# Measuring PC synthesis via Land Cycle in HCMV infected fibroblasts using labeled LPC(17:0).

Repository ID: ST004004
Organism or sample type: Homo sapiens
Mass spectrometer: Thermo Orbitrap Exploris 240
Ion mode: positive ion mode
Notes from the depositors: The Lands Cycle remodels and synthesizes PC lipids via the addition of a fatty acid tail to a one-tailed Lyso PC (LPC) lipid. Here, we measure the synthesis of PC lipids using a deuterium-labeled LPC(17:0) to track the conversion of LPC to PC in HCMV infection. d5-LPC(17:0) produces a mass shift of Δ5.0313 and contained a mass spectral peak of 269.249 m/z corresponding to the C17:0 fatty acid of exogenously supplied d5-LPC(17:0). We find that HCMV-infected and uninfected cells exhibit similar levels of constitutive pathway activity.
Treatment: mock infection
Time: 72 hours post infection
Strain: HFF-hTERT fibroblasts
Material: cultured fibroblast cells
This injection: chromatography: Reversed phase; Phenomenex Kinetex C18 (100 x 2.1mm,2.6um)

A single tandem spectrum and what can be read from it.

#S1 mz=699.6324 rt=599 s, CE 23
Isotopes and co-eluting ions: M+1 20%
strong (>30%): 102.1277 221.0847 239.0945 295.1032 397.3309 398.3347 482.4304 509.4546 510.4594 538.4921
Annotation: Composition C42H84NO6+; not identified further. What was isolated is the M+1 isotope of that ion.
